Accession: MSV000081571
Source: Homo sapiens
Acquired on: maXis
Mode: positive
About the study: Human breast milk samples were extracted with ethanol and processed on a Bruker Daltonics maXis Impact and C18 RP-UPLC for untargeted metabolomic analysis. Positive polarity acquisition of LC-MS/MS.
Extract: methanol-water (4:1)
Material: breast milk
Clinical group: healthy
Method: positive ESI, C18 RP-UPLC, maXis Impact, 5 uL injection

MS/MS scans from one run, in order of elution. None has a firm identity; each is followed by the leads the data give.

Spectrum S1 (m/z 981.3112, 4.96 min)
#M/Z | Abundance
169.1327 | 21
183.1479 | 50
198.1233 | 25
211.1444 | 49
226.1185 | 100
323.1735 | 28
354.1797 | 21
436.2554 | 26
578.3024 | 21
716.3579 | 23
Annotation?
No confident match or formula.

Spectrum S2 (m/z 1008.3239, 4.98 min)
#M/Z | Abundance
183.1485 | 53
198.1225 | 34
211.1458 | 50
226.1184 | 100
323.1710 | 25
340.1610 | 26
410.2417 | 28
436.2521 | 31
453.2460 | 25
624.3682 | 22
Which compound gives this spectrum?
No confident match or formula.

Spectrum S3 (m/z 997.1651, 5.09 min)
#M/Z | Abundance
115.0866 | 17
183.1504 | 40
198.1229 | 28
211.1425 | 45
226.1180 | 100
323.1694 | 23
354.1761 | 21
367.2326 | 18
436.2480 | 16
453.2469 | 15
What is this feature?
By mass alone: 115.0866 C5H11N2O+.

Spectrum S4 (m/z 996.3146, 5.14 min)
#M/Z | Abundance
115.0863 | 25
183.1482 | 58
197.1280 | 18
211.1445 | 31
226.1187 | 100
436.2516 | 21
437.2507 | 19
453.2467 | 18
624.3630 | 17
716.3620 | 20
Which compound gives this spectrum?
By mass alone: 115.0863 C5H11N2O+.

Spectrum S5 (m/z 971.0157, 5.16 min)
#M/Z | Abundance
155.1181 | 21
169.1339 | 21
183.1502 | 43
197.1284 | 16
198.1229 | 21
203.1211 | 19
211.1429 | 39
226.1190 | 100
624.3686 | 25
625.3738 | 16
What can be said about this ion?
By mass alone: 169.1339 C9H17N2O+, 155.1181 C8H15N2O+.

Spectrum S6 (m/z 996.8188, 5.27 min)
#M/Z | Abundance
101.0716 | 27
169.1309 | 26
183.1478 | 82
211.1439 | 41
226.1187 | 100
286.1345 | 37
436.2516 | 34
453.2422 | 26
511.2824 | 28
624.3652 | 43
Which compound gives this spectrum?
By mass alone: 101.0716 C4H9N2O+.
